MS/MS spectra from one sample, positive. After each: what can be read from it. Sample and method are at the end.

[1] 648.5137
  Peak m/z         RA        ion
  121.1020         11
  151.1121         11
  179.1439         26
  259.2014         12
  277.2151         81
  311.2576         21
  313.2691         12
  337.2743         81 C21H37O3+
  351.2567         37
  369.3548         98
  371.3606         14
  519.2010         10
  595.4722         46
  613.4808        999
  630.4580         17
  631.3339         11
  631.4907        309 C37H68NaO6+ (NH3 lost)
  648.5165         61 C37H71NNaO6+ (precursor)
Assignment: Best ion formula, uncertain: C37H71NNaO6+. This ion alone may not settle the call. RT 5.7 min.

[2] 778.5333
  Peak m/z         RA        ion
  146.9814         12 C2H5NaO4P+
  184.0745         13
  369.3519         12
  573.4874         23
  595.4669        107
  703.5497          6
  704.5819          5
  719.4594        119 C39H69NaO8P+ (C3H9N lost)
  725.5476         14 C42H78O7P+ (NNaO lost)
  726.5574          6
  743.5420          9
  756.5428          6
  778.5322        999 C42H78NNaO8P+ (precursor)
Assignment: Best ion formula, uncertain: C42H78NNaO8P+. RT 5.8 min.

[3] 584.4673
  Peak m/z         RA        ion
  109.1036         11
  135.1160         24
  147.1184         36
  149.1318         18
  161.1320         26
  175.1487         23
  189.1656         16
  198.1109         20
  201.1657         12
  215.0470         12
  215.1831         15
  216.1252         27
  233.2243         22
  243.2104         25
  247.2453         15
  257.2280         16
  259.2434         16
  273.2522         24
  287.2750         12
  367.3348        112  C27H43+
  369.3523        999  C27H45+
  370.3529         37
  383.3665         21
  385.3517         41
  507.3378         21
  566.4587         71 C37H60NO3+ (H2O lost)
  567.4402         73 C37H59O4+ (NH3 lost)
  584.4627        653 C37H62NO4+ (precursor)
Assignment: Likely formula C37H58O4 ([M+NH4]+, ion C37H62NO4+). Class: Steroids and steroid derivatives. RT 6.0 min.
Chance of each structure for C37H58O4 [M+NH4]+: 0.18 CC(C)CCCC(C)C1CCC2C3CC=C4CC(OC(=O)C56CCC(C)(C(=O)O5)C6(C)C)CCC4(C)C3CCC12C (in silico) | 0.03 CCCCCCCCC1CCC2C3CC=C4CC(OC(=O)C56CCC(C)(C(=O)O5)C6(C)C)CCC4(C)C3CCC12C (in silico) | 0.79 something else

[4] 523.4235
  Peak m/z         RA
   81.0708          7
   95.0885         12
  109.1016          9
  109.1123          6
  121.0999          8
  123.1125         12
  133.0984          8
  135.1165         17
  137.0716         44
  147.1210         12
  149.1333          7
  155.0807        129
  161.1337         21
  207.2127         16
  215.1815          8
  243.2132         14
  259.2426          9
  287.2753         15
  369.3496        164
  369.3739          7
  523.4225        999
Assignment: Low-mass fragments fit 161.1337 C12H17+, 135.1165 C10H15+, 109.1016 C8H13+. Candidate ion formulas, none certain: C34H55N2O2+ (70% of fragment height). RT 6.2 min.

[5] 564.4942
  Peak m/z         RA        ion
   57.0725         26
  107.0844         10
  121.1006         10
  135.1218          7
  147.1185         19
  155.0790          8
  165.1280         59 C11H17O+
  177.1159          8
  211.1308          7
  249.1801         72
  277.1787         58 C17H25O3+
  367.3354         12
  369.3493        131
  370.3387         24
  371.3579         24
  407.3569         25
  445.4116         40
  463.4109        113
  519.4771        592 C34H63O3+ (CH3NO lost)
  529.4615         87 C35H61O3+ (H2O + NH3 lost)
  529.4814         14
  547.4547         65
  547.4764        161 C35H63O4+ (NH3 lost)
  564.4984        999 C35H66NO4+ (precursor)
Assignment: Best ion formula, uncertain: C35H66NO4+. RT 6.2 min.

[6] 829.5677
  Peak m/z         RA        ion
  184.0730        304 C5H15NO4P+
  185.0753         17
  369.3513        110  C27H45+
  370.3559         66
  383.1939         19
  465.3456         81
  506.3535         68
  506.3752         28 C30H53NO3P+
  526.3255         82
  600.4897         15
  627.5245         22
  677.4512         15 C34H66N2O9P+
  687.4413         55
  715.5096         19
  752.5883         17
  776.5833         26
  786.5729         22
  786.6006         15
  787.6039         46
  794.5977         43
  810.5845         51
  810.6249         14
  811.6035         43
  811.6537         58
  812.6055         90
  813.5944         24
  813.6355         14
  829.5728        999 C44H82N2O10P+ (precursor)
Assignment: A weak lead: PC 36:5;O2, C44H78NO10P, [M+NH4]+. RT 7.0 min.

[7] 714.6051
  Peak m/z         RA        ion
  147.1152         20
  159.1159         21
  175.1498         20
  219.2081         25
  241.1980         21
  247.2426         19
  264.2660         28
  293.2098         19
  295.2293         29
  311.2193         24
  313.2808         25
  337.2776         20
  346.1993         37
  367.3347        999  C27H43+
  368.3419         43
  369.3515        532  C27H45+
  370.3522         47
  371.3519         28
  383.3241         21
  397.3902         39
  441.3141         35
  551.5010        111 C35H67O4+
  619.4703         41
  661.5485         65
  679.5543        200
  696.5388         53
  696.5905         34
  697.5640         37
Assignment: Best ion formula, uncertain: C45H80NO5+. Class: Steroids and steroid derivatives. RT 7.1 min.

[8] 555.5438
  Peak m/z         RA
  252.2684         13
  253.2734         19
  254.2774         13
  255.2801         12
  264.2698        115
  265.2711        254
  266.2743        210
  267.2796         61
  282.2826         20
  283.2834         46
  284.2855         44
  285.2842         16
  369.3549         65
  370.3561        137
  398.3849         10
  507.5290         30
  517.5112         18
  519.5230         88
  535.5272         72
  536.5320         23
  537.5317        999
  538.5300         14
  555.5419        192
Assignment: Candidate ion formulas, none certain: C34H71N2O3+ (53% of fragment height). Top candidate: [M+H]+ of C34H70N2O3. Assuming C34H71N2O3+: assigned ions: 537.5317 C34H69N2O2+, 519.5230 C34H67N2O+, 264.2698 C18H34N+. RT 7.2 min.

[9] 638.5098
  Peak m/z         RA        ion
  135.1196         20
  147.1179         22
  149.1286         16
  161.1324         27
  175.1424         15
  215.1822         25
  217.1930         17
  223.0500         21
  233.2271         55  C17H29+
  235.1243         18
  243.2056         18
  253.1436         17
  257.2307         25
  273.2541         15
  279.1114         27
  335.1839         17
  369.3504        999  C27H45+
  370.3528        110
  371.3591         79
  453.1223         55
  509.1851        114
  565.2529         54
  621.3082        319
  621.3905         31
  621.4164         23
  621.4703         47
  621.5029         21
  638.5172        311 C41H68NO4+ (precursor)
Assignment: Best ion formula, uncertain: C41H68NO4+. RT 7.3 min.
Chance of each structure for C41H64O4 [M+NH4]+: 0.44 CC(C)CCCC(C)C1CCC2C3CC=C4CC(OC(=O)CCCCCOC(=O)C5CC6C=CC5C6)CCC4(C)C3CCC12C | 0.56 something else

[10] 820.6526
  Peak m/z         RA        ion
  184.0728        158 C5H15NO4P+
  369.3502         11
  762.5967        999 C46H83O6P+•
  802.6600         13
Assignment: Best ion formula, uncertain: C49H91NO6P+. This ion alone may not settle the call. RT 7.3 min.

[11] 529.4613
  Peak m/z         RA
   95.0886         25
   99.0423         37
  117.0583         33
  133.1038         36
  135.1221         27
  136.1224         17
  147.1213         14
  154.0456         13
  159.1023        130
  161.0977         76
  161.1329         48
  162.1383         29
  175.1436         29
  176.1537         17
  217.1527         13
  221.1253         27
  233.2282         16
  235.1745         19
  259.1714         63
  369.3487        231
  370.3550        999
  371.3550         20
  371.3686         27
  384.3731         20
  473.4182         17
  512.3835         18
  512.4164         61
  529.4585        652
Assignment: Best ion formula, uncertain: C35H61O3+. A better scan would help confirm this. RT 7.3 min.

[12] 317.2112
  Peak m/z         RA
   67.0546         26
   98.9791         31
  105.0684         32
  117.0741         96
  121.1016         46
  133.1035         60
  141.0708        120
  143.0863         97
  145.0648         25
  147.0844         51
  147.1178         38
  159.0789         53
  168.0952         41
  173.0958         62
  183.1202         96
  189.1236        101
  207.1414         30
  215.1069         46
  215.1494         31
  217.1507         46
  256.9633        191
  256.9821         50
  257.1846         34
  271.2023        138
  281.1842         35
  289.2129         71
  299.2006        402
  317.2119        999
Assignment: Likely formula C20H28O3 ([M+H]+, ion C20H29O3+). RT 7.4 min.

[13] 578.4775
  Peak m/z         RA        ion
  179.1071         15
  207.1019         20
  263.1664         33
  477.3882         27
  533.4544        999 C34H61O4+ (CH3NO lost)
  561.4474        323 C35H61O5+ (NH3 lost)
  578.4814        100 C35H64NO5+ (precursor)
Assignment: Likely formula C35H60O5 ([M+NH4]+, ion C35H64NO5+). RT 7.4 min.

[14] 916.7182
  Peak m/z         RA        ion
  179.1429         18
  277.2168         63 C18H29O2+
  293.2121         49 C18H29O3+
  295.2273          7
  313.2726         10
  351.2542          9
  367.2454          9
  571.4785          7
  573.4875         20
  575.5051         11
  577.5153         11
  587.4681         20
  589.4799        219 C37H65O5+
  603.4619         14
  605.4749        217 C37H65O6+
  625.4468         30
  627.4573          9
  643.4545        328 C39H63O7+
  645.4703         11
  775.5797          7
  781.6038         10
  783.6125          8
  815.6380         22
  863.6813         50 C55H91O7+ (2 H2O + NH3 lost)
  881.6838        605 C55H93O8+ (H2O + NH3 lost)
  898.6951         16
  899.6932        547 C55H95O9+ (NH3 lost)
  916.7180        999 C55H98NO9+ (precursor)
Assignment: Best ion formula, uncertain: C55H98NO9+. RT 7.5 min.

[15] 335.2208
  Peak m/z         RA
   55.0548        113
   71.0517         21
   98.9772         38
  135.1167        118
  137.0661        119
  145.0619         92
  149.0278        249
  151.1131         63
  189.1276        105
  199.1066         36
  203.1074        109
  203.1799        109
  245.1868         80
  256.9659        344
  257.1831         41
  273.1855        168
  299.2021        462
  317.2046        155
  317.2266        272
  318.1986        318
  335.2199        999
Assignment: Best ion formula, uncertain: C20H31O4+. RT 7.5 min.

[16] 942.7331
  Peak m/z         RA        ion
  277.2158         38
  293.2097         26
  369.3464         17
  573.4807         31
  589.4734         23
  597.4805         28
  599.5055         21
  605.4791         53
  613.4821         21
  615.4973         93
  627.4557         21 C37H64NaO6+
  629.4728         29 C37H66NaO6+
  631.4901        132
  643.4544        130 C37H64NaO7+
  651.4557         24
  769.5890         12
  789.6093         13
  793.6017         13
  807.6107         19
  809.6381         11
  825.6324         22
  871.6921         12
  889.6877        140
  906.6986         14
  907.6967        514
  924.7307         14
  925.7066        317 C55H98NaO9+ (NH3 lost)
  942.7321        999 C55H101NNaO9+ (precursor)
Assignment: Best ion formula, uncertain: C55H101NNaO9+. This ion alone may not settle the call. RT 7.5 min.

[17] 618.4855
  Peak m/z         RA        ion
  133.0984         19
  147.1195         16
  149.1385         30
  161.0995         17
  161.1342         30
  173.1331          9
  175.1642         12
  189.1638         33  C14H21+
  203.1722          9
  215.1718         19
  217.1926         18
  250.1423        246 C14H20NO3+
  264.2695         14 C18H34N+
  280.2642         15 C18H34NO+
  288.2485         11
  313.2729         11
  313.2874         12
  314.2817         12
  337.2948         12
  362.2877         13
  369.3501        313  C27H45+
  369.3968         17
  391.2786         35
  575.5045         16
  600.4825         16 C41H62NO2+ (H2O lost)
  600.5093         16
  600.5659         89
  618.4883        999 C41H64NO3+ (precursor)
Assignment: Best ion formula, uncertain: C41H64NO3+. RT 7.6 min.
Chance of each structure for C41H63NO3 [M+H]+: 0.34 CCCCCc1ccc(C(C)=NOC(=O)OC2CCC3(C)C(=CCC4C3CCC3(C)C(C(C)CCCC(C)C)CCC43)C2)cc1 | 0.06 CCCCCCC(=O)Nc1ccc(C(=O)OC2CCC3(C)C(=CCC4C3CCC3(C)C(C(C)CCCC(C)C)CCC43)C2)cc1 | 0.60 something else

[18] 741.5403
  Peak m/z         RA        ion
  147.1164         12
  161.1323         13
  162.1372          9
  189.1634         11
  265.2164         10
  301.2147         38
  302.2231         19
  303.2310         22
  304.2318         14
  318.2162         14
  319.2238         39 C18H32NaO3+
  320.2299         32
  337.2365        104
  338.2407         69
  369.3513        347
  370.3546        496
  371.3573         97
  372.3615         40
  373.1963         53
  578.5110         12
  670.5601         49
  688.5695         41
  705.5746         13
  706.5794        241
  723.6001         11
  724.5909         14
  739.2190          9
  741.5416        999 C47H74NaO5+ (precursor)
Assignment: Likely formula C47H74O5 ([M+Na]+, ion C47H74NaO5+). This ion alone may not settle the call. RT 7.6 min.

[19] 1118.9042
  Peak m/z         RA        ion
  161.1320         29
  165.0872         20
  183.1009        174 C10H15O3+
  243.2088         24
  259.2483         25
  369.3520        999  C27H45+
  370.3590         22
  551.4501        527
  568.4741        492
  575.4968         27
  726.5567         21
  728.5604         57 C48H74NO4+
  728.5895         51
  728.6162         21
  928.6674         46
 1083.7295         25
 1083.8318         25
 1100.7683         89
Assignment: Best ion formula, uncertain: C74H120NO6+. This ion alone may not settle the call. RT 7.6 min.

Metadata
Source: Rattus norvegicus
Genotype: low capacity runner
Material: plasma
Treatment: ad libitum feeding
Time: 52 weeks of diet
Method: reversed phase LC-QTOF
Feeding state: Fast
Project: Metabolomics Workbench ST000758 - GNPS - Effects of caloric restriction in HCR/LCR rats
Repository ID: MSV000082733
